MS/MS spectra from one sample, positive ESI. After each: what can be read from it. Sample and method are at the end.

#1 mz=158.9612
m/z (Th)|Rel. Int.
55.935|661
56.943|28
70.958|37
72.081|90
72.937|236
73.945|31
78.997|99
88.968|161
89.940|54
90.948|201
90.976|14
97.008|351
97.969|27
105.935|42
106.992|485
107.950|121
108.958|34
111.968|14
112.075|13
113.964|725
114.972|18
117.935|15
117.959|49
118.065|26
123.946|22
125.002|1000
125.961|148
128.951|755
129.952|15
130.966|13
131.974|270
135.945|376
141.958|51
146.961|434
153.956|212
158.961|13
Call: Reads as inorganic or metal-containing ion. (p = 0.80). Retention time: 121 s.

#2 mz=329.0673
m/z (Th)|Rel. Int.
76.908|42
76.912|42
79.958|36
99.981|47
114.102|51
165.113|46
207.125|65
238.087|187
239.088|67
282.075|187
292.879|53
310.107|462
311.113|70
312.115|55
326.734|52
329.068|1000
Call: Ion formula probably C13H14N4NaO3S+. Another ion of the same compound would help confirm this. Retention time: 121 s.

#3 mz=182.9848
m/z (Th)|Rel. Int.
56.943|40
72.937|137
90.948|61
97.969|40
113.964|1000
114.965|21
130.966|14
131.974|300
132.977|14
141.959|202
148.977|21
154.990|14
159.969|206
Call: Reads as inorganic or metal-containing ion. (p = 0.80). Retention time: 131 s.

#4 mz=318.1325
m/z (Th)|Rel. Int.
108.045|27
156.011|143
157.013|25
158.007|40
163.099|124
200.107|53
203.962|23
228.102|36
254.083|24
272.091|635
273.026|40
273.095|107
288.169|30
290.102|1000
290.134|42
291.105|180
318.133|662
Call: C17H20NO5+; most likely C17H19NO5 as [M+H]+. No structure assigned. (p = 0.87). Retention time: 132 s.
Peak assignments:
  163.099 = C10H13NO+•
  200.107 = C13H14NO+
  272.091 = C15H14NO4+ (loss of C2H6O)
  290.102 = C15H16NO5+ (loss of C2H4)
  318.133 = precursor

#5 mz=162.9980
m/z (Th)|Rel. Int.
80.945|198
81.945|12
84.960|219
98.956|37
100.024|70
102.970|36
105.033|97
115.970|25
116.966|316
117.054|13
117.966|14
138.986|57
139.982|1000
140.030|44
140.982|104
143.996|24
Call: Reads as inorganic or metal-containing ion. (p = 0.80). Retention time: 132 s.

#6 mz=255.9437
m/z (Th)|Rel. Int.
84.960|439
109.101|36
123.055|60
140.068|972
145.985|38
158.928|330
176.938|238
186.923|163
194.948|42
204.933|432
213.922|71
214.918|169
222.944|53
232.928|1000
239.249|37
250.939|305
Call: Reads as inorganic or metal-containing ion. (p = 0.80). Retention time: 137 s.

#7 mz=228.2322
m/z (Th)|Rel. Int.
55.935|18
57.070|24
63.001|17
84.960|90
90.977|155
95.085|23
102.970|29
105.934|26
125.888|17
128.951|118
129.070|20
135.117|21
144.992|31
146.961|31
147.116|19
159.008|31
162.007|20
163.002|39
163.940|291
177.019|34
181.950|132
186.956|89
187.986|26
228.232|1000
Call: Reads as inorganic or metal-containing ion. A better scan would help confirm this. (p = 0.71). Retention time: 137 s.

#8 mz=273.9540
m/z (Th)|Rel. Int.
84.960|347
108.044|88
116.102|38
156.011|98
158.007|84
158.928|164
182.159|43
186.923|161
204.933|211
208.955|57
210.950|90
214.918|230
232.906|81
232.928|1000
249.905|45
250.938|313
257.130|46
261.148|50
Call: Reads as inorganic or metal-containing ion. (p = 0.80). Retention time: 137 s.

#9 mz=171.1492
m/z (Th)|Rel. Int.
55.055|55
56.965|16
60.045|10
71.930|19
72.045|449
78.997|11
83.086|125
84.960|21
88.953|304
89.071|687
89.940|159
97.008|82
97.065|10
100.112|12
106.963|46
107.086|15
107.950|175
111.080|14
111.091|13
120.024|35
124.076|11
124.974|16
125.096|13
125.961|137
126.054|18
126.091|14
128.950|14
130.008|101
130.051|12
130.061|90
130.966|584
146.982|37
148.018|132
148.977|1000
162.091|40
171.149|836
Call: Ion formula probably C9H19N2O+. Much of the strong signal is not assigned to this ion. Retention time: 142 s.

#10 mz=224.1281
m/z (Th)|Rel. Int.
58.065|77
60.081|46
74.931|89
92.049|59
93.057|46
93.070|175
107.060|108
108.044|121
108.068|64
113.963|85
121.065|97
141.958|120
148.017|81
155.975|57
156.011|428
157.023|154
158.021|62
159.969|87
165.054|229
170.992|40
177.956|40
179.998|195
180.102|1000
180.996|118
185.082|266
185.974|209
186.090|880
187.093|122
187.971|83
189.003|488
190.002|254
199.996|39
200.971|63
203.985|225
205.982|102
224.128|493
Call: The ion is C12H18NO3+. A better scan would help confirm this. Retention time: 143 s.

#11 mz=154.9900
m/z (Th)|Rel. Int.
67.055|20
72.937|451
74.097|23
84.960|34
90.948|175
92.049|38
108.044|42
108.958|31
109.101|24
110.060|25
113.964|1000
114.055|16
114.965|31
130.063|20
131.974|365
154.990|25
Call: Reads as inorganic or metal-containing ion. (p = 0.80). Retention time: 150 s.

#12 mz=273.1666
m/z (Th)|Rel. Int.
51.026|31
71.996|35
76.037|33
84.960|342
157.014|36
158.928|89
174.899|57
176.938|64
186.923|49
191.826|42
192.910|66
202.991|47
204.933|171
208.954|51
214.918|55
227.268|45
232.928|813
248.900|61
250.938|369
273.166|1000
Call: Reads as inorganic or metal-containing ion. (p = 0.80). Retention time: 151 s.

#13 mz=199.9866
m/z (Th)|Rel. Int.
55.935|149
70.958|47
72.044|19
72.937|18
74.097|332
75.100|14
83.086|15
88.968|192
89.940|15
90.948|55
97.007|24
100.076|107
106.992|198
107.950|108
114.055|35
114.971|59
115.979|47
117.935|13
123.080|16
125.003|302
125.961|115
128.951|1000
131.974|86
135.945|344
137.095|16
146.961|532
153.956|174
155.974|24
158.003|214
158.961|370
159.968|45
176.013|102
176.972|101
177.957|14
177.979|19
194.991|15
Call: Reads as inorganic or metal-containing ion. (p = 0.80). Retention time: 151 s.

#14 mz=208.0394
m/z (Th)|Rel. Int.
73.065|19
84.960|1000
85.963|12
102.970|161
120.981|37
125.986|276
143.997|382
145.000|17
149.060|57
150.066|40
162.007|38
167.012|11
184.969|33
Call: Probably not a sample metabolite as such: calcium adduct ion, CaC7H10N3O2+. (p = 0.80). Retention time: 152 s.

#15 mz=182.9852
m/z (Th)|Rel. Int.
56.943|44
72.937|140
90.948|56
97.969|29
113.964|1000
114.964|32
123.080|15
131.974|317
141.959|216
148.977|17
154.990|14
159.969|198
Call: Reads as inorganic or metal-containing ion. (p = 0.80). Retention time: 152 s.

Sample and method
Sample origin: Mus musculus
Mass spectrometer: Q Exactive
Material: feces
Method: C18 UHPLC, Q Exactive, positive mode
Strain: C57BL/6N
Run type: standard
Study: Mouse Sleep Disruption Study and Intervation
Tags: Sleep Disruption
MassIVE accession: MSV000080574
